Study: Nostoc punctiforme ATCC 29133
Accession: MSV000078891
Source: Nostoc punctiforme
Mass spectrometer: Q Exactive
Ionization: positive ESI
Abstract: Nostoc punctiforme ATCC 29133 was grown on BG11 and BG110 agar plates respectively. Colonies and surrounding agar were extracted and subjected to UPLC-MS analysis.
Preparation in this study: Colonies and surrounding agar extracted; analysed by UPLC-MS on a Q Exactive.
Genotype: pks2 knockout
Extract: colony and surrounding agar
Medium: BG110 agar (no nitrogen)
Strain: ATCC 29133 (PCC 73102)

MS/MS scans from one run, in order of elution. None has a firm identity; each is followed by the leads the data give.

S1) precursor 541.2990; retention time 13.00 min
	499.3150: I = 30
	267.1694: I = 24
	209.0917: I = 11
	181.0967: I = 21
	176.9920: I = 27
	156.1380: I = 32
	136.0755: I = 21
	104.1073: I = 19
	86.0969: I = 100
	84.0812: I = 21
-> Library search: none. Formula: undetermined. Small ions: 104.1073 C5H14NO+, 86.0969 C5H12N+, 84.0812 C5H10N+. Possible markers: 104.1073 (choline), 84.0812 (lysine or pipecolate immonium).

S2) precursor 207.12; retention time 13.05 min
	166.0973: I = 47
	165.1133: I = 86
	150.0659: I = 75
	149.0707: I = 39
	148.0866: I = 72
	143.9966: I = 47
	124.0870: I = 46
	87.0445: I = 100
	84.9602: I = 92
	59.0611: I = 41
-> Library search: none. Formula: undetermined. Small ions: 124.0870 C6H10N3+.

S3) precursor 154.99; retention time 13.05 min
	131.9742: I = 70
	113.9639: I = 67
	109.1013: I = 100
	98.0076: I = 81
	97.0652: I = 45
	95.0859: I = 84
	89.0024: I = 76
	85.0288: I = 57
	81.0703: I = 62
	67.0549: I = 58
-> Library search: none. Formula: undetermined.

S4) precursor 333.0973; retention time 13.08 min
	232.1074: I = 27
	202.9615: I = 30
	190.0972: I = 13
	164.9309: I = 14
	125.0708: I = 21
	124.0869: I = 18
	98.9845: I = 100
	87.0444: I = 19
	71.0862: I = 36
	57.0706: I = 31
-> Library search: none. Formula: undetermined. Small ions: 124.0869 C6H10N3+, 87.0444 C4H7O2+, 71.0862 C5H11+, 57.0706 C4H9+.

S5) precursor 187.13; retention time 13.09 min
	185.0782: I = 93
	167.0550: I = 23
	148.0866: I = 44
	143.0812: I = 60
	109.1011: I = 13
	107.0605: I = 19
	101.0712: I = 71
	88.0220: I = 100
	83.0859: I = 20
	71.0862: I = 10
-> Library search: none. Formula: undetermined.

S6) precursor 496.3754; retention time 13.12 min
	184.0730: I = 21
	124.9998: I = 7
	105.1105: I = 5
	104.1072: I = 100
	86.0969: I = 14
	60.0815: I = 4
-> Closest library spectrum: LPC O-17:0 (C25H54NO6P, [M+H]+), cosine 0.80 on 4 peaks; too weak to name it. Formula: undetermined. Small ions: 104.1072 C5H14NO+, 86.0969 C5H12N+. Possible markers: 104.1072 (choline).

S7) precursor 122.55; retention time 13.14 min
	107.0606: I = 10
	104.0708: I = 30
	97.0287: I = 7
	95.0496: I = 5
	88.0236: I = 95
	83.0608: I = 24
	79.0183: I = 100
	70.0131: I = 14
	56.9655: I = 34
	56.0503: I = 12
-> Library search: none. Formula: undetermined.

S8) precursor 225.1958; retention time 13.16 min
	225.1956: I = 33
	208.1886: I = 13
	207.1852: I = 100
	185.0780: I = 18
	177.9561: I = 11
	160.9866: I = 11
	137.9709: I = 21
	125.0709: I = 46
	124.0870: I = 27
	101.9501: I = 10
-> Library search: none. Formula: undetermined. Small ions: 125.0709 C6H9N2O+.

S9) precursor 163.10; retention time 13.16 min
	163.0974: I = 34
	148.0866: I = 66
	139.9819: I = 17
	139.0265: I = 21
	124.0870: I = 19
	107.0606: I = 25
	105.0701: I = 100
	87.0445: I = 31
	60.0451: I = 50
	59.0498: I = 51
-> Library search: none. Formula: undetermined. Small ions: 107.0606 C6H7N2+, 105.0701 C8H9+.

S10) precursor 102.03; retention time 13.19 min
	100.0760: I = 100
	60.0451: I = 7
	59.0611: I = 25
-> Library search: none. Formula: undetermined.

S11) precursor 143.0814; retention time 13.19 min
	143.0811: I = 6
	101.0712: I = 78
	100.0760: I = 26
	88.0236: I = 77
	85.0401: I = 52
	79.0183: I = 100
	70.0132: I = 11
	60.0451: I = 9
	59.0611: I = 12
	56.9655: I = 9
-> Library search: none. Formula: undetermined. Small ions: 101.0712 C4H9N2O+, 100.0760 C5H10NO+, 85.0401 C3H5N2O+, 60.0451 C2H6NO+, 59.0611 C2H7N2+.

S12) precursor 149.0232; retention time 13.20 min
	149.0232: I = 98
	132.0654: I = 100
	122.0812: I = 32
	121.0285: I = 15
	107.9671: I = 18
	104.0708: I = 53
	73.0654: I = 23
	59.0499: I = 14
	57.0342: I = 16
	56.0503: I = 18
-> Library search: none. Formula: undetermined. Small ions: 57.0342 C3H5O+.

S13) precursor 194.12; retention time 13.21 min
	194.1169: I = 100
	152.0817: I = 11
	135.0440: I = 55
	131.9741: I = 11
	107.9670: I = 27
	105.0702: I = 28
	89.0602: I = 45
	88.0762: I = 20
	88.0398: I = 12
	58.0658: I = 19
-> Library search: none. Formula: undetermined. Small ions: 89.0602 C4H9O2+, 88.0762 C4H10NO+, 88.0398 C3H6NO2+, 58.0658 C3H8N+. Possible markers: 89.0602 (polyethylene glycol unit).

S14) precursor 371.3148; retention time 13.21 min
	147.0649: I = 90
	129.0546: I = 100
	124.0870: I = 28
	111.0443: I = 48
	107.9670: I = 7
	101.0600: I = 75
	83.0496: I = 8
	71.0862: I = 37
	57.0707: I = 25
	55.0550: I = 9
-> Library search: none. Formula: undetermined. Small ions: 129.0546 C6H9O3+, 124.0870 C6H10N3+, 111.0443 C6H7O2+, 101.0600 C5H9O2+, 83.0496 C5H7O+, 71.0862 C5H11+.

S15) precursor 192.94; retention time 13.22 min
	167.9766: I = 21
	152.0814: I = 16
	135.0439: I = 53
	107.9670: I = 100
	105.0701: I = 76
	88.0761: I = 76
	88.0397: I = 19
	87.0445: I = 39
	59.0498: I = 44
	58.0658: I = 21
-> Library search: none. Formula: undetermined.

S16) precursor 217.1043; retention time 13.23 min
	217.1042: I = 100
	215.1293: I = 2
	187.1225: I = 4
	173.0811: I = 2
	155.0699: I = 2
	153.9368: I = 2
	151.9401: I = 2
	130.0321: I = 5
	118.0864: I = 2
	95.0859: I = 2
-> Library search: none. Formula: undetermined.

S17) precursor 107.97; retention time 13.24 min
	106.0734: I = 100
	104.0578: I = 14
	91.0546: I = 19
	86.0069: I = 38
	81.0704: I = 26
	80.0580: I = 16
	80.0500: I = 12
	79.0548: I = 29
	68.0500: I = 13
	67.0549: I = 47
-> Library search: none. Formula: undetermined.

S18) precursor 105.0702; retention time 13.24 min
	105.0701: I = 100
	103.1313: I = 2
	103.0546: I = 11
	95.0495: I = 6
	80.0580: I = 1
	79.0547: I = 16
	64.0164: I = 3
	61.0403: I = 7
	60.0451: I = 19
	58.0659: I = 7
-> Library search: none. Formula: undetermined. Small ions: 103.0546 C8H7+, 79.0547 C6H7+.

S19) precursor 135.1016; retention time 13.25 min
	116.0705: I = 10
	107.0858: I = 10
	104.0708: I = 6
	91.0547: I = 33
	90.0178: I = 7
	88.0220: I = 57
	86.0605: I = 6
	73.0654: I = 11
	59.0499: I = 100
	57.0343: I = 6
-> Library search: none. Formula: undetermined. Small ions: 104.0708 C4H10NO2+, 73.0654 C4H9O+, 59.0499 C3H7O+.

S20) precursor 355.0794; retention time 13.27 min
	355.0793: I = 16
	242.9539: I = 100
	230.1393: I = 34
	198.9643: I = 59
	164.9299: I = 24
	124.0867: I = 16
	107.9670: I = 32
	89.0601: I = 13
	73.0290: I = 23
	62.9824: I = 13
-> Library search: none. Formula: undetermined. Small ions: 124.0867 C6H10N3+, 89.0601 C4H9O2+, 73.0290 C3H5O2+.

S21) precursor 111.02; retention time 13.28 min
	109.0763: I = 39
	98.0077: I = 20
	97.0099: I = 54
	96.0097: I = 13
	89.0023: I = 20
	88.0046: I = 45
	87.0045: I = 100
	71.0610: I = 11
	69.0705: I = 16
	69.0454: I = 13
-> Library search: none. Formula: undetermined.

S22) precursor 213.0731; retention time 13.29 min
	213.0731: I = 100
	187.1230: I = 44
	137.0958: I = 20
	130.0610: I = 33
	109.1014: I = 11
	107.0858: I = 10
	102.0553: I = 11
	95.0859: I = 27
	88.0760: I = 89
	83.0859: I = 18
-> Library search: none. Formula: undetermined. Small ions: 83.0859 C6H11+.

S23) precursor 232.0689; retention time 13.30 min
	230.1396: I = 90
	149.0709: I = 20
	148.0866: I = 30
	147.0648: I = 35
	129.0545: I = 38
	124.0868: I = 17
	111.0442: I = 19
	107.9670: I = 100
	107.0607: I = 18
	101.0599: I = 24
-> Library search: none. Formula: undetermined. Small ions: 124.0868 C6H10N3+, 111.0442 C6H7O2+, 107.0607 C6H7N2+, 101.0599 C5H9O2+.

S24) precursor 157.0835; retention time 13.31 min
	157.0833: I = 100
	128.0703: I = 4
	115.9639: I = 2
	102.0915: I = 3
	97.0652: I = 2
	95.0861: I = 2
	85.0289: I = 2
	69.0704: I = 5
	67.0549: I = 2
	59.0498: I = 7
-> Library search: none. Formula: undetermined. Small ions: 85.0289 C4H5O2+, 59.0498 C3H7O+.

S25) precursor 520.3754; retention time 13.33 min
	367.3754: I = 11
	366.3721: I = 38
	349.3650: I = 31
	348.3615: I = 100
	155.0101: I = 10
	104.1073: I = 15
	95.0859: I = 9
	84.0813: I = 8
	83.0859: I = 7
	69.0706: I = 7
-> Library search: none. Formula: undetermined. Small ions: 104.1073 C5H14NO+, 95.0859 C7H11+, 84.0813 C5H10N+, 83.0859 C6H11+, 69.0706 C5H9+. Possible markers: 104.1073 (choline).

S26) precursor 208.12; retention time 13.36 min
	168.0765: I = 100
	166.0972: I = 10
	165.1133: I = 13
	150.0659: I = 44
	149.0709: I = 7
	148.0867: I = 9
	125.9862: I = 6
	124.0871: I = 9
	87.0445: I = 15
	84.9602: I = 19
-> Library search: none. Formula: undetermined. Small ions: 124.0871 C6H10N3+, 87.0445 C4H7O2+.

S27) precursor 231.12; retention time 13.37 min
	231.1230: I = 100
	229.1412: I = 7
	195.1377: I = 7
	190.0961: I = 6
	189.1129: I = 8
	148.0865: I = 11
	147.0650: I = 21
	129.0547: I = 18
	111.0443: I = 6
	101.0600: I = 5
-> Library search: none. Formula: undetermined.

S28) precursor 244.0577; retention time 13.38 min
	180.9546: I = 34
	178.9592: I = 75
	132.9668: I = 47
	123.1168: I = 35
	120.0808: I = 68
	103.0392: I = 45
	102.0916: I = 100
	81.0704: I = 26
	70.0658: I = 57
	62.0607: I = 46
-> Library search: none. Formula: undetermined. Small ions: 120.0808 C8H10N+, 103.0392 C4H7O3+, 102.0916 C5H12NO+, 81.0704 C6H9+, 70.0658 C4H8N+, 62.0607 C2H8NO+. Possible markers: 120.0808 (phenylalanine immonium), 70.0658 (proline immonium).

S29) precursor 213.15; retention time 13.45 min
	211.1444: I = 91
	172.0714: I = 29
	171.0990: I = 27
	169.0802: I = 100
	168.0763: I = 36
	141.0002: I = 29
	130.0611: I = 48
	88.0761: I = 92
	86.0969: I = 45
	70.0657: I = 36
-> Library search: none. Formula: undetermined.

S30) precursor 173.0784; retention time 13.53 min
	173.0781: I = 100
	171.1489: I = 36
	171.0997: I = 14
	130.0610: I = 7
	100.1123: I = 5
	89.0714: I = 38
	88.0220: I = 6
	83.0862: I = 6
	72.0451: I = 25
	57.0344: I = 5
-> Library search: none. Formula: undetermined.

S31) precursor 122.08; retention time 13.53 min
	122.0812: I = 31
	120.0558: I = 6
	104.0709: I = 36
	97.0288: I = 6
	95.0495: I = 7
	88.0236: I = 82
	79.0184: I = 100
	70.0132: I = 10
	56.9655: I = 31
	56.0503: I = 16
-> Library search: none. Formula: undetermined. Small ions: 104.0709 C4H10NO2+.

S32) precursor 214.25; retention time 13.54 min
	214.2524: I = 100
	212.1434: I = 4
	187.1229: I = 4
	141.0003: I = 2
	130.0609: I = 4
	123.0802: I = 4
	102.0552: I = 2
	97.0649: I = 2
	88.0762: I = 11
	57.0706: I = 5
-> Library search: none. Formula: undetermined.

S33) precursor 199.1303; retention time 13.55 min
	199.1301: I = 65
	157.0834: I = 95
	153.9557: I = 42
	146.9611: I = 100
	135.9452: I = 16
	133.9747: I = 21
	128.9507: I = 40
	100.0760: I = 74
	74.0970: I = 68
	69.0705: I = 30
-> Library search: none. Formula: undetermined.

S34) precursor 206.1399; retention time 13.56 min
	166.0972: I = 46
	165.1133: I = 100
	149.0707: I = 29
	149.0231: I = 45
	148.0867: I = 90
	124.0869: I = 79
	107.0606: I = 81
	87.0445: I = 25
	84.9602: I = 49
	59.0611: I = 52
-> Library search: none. Formula: undetermined. Small ions: 124.0869 C6H10N3+, 107.0606 C6H7N2+, 87.0445 C4H7O2+, 59.0611 C2H7N2+.
